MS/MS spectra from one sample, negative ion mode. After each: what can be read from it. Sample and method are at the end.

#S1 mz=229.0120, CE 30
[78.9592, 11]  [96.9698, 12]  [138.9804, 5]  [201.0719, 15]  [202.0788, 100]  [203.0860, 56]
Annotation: Ion formula C5H10O8P-; adduct and structure open. Much of the strong signal is not assigned to this ion. The spectrum may be mixed. tR 7.1 min.

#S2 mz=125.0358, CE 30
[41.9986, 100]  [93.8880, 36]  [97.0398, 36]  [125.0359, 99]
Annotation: Ion formula probably C5H5N2O2-. tR 7.1 min.
Assigned peaks: 125.0359: precursor | 97.0398: C4H5N2O- (CO lost) | 41.9986: CNO- (C4H5NO lost)

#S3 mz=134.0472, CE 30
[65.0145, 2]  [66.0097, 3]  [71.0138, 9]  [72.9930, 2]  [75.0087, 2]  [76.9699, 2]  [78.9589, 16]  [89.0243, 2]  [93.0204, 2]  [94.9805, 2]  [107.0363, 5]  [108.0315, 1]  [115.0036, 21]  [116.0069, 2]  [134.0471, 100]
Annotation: Ion formula C5H4N5-; adduct and structure open. tR 7.1 min.

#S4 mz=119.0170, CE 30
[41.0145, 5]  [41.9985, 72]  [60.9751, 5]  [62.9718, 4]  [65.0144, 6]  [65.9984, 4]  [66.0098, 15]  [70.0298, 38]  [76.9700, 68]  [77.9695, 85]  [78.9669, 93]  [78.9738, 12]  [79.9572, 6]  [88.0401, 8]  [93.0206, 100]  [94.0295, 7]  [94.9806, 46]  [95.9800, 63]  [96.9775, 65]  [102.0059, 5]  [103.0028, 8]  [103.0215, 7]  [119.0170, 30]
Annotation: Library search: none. No confident formula. Mass differences fit C3H6 to 76.9700. tR 7.1 min.

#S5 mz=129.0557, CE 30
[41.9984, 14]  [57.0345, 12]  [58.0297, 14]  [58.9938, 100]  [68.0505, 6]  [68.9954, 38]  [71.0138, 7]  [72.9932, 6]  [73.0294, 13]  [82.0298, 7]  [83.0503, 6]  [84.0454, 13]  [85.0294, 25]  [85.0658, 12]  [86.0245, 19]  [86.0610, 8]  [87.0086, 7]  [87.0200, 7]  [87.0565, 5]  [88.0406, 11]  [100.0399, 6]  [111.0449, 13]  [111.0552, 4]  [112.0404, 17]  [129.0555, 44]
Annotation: Ion formula C6H9O3-; adduct and structure open. tR 7.1 min.

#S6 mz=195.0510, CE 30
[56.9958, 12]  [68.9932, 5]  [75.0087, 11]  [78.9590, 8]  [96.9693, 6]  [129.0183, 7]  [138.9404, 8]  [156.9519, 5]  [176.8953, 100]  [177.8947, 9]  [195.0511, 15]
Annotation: Ion formula probably C6H11O7-. This ion alone may not settle the call. The spectrum may be mixed. tR 7.1 min.

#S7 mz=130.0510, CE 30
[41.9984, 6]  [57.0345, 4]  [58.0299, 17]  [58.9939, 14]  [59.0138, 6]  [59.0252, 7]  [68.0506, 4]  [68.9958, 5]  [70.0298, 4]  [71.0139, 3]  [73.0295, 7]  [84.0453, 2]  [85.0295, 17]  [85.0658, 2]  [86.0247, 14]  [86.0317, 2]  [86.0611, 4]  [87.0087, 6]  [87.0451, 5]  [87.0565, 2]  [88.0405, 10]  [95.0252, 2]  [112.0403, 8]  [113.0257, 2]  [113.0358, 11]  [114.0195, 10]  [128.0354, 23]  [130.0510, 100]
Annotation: Ion formula C5H8NO3-; adduct and structure open. tR 7.1 min.
Assigned peaks: 130.0510: precursor | 114.0195: C4H4NO3- (CH4 lost) | 112.0403: C5H6NO2- (H2O lost) | 88.0405: C3H6NO2- (C2H2O lost) | 87.0451: C4H7O2- (HNCO lost) | 87.0087: C3H3O3- (C2H5N lost) | 86.0611: C4H8NO- (CO2 lost) | 86.0247: C3H4NO2- (C2H4O lost) | 85.0295: C4H5O2- (CH3NO lost) | 84.0453: C4H6NO- (CH2O2 lost) | 73.0295: C3H5O2- (C2H3NO lost) | 71.0139: C3H3O2- (C2H5NO lost) | 70.0298: C3H4NO- (C2H4O2 lost) | 68.0506: C4H6N- (CH2O3 lost) | 59.0138: C2H3O2- (C3H5NO lost) | 58.0299: C2H4NO- (C3H4O2 lost) | 57.0345: C3H5O- (C2H3NO2 lost) | 41.9984: CNO- (C4H8O2 lost)

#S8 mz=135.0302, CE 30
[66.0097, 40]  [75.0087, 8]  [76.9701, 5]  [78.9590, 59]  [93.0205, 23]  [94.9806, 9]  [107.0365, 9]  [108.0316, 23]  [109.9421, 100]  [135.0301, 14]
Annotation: Ion formula C4H7O5-; adduct and structure open. A better scan would help confirm this. The spectrum may be mixed. tR 7.1 min.

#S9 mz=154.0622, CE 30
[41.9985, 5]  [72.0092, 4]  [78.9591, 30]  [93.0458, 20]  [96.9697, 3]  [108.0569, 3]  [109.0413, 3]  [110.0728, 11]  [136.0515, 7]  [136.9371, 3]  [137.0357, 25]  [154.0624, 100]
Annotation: Ion formula C6H8N3O2-; adduct and structure open. tR 7.1 min.
Assigned peaks: 154.0624: precursor | 137.0357: C6H5N2O2- (NH3 lost) | 136.0515: C6H6N3O- (H2O lost) | 110.0728: C5H8N3- (CO2 lost) | 109.0413: C5H5N2O- (CH3NO lost) | 108.0569: C5H6N3- (CH2O2 lost) | 93.0458: C5H5N2- (CH3NO2 lost) | 72.0092: C2H2NO2- (C4H6N2 lost) | 41.9985: CNO-

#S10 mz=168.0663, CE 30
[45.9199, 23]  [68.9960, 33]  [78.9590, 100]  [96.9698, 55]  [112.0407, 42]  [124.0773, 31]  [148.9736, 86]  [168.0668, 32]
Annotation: Reads as inorganic or metal-containing ion. tR 7.0 min.

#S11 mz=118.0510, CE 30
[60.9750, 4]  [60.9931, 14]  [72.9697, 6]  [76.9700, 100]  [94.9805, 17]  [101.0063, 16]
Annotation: C4H8NO3-; most likely C4H9NO3 as [M-H]-. No structure assigned. Much of the strong signal is not assigned to this ion. The spectrum may be mixed. tR 7.1 min.

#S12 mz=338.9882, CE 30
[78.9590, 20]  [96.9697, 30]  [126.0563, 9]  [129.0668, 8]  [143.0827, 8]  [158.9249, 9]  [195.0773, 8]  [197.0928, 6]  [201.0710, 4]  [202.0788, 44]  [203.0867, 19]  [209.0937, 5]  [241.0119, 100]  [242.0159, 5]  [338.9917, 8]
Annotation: Ion formula probably C6H13O12P2-. This spectrum alone may not be enough to confirm it. The spectrum may be mixed. tR 7.1 min.
Assigned peaks: 338.9917: precursor | 241.0119: C6H10O8P- (H3PO4 lost) | 96.9697: H2O4P- | 78.9590: O3P-

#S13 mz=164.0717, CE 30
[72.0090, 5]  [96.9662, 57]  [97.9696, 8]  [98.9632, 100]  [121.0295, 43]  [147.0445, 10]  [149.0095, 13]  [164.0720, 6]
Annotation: Ion formula C9H10NO2-; adduct and structure open. The spectrum may be mixed. tR 7.1 min.

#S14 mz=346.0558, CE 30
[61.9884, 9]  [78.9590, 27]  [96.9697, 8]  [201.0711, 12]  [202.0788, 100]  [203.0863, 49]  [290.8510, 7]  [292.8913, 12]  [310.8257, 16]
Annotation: Ion formula probably C10H13N5O7P-. Much of the strong signal is not assigned to this ion. tR 7.1 min.

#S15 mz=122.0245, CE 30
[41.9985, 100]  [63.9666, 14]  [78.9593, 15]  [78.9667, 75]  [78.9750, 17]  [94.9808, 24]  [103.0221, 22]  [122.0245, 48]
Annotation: C6H4NO2-; most likely C6H5NO2 as [M-H]-. No structure assigned. tR 7.1 min.

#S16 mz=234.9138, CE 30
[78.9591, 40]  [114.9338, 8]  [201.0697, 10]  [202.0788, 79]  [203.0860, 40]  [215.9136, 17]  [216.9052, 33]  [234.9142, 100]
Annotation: Reads as inorganic or metal-containing ion. tR 7.1 min.

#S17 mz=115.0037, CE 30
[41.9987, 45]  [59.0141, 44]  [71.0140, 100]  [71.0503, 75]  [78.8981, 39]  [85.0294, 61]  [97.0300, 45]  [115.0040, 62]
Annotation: Ion formula C4H3O4-; adduct and structure open. Possibly formed in the source. The spectrum may be mixed. tR 7.1 min.

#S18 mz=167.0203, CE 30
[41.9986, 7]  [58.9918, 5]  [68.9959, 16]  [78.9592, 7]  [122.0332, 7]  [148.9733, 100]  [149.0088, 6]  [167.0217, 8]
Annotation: Reads as inorganic or metal-containing ion. A better scan would help confirm this. The spectrum may be mixed. tR 7.1 min.

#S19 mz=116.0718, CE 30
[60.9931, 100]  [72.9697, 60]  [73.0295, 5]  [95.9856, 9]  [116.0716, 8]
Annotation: Ion formula probably C5H10NO2-. Much of the strong signal is not assigned to this ion. tR 7.1 min.

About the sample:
Instrument: Thermo Orbitrap Exploris 120
Preparation in this study: Cells scraped in cold 80% methanol, sonicated, dried under nitrogen, reconstituted; HILIC (BEH Amide) negative-mode Orbitrap Exploris 120, m/z 70-1050, MS2 HCD; pooled QC injected every 10 runs.
Sample metadata: run type: pooled QC; chromatography: HILIC; ACQUITY UPLC BEH Amide (150 x 2.1 mm, 1.7 μm); material: Tumor cells
Study: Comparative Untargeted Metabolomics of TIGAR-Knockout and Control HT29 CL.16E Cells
